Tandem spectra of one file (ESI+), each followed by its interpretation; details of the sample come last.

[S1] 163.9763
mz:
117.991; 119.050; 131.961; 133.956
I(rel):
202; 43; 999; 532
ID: Likely inorganic or metal-containing ion. A better scan would help confirm this. tR 0.7 min.

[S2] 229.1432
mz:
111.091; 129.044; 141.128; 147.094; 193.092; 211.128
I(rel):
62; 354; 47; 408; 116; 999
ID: The ion is C12H21O4+. A better scan would help confirm this. Some main peaks are unassigned, so the spectrum may be mixed. tR 0.8 min.

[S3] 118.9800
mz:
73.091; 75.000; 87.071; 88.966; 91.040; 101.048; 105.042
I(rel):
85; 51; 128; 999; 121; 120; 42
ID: Likely inorganic or metal-containing ion. A better scan would help confirm this. tR 0.8 min.

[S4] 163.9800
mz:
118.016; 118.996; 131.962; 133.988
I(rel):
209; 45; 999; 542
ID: Likely inorganic or metal-containing ion. A better scan would help confirm this. tR 0.8 min.

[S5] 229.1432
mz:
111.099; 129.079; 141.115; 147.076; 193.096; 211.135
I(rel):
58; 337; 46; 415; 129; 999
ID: Best ion formula, uncertain: C12H21O4+. A better scan would help confirm this. tR 0.8 min.

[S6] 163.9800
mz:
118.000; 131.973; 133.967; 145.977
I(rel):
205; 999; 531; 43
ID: Likely inorganic or metal-containing ion. tR 0.8 min.

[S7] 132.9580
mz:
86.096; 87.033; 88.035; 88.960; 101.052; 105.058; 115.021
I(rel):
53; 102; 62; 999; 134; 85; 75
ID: Likely inorganic or metal-containing ion. tR 0.8 min.

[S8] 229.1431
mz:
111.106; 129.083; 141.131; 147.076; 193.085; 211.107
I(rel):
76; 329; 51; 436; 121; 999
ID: Best ion formula, uncertain: C12H21O4+. A better scan would help confirm this. Some main peaks are unassigned, so the spectrum may be mixed. tR 0.8 min.

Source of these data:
Organism or sample type: Homo sapiens
Mass spectrometer: LTQ Orbitrap Velos (Thermo Scientific)
Preparation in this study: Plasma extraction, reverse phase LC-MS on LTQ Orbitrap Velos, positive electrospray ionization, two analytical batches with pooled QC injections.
Material: maternal plasma
Dataset: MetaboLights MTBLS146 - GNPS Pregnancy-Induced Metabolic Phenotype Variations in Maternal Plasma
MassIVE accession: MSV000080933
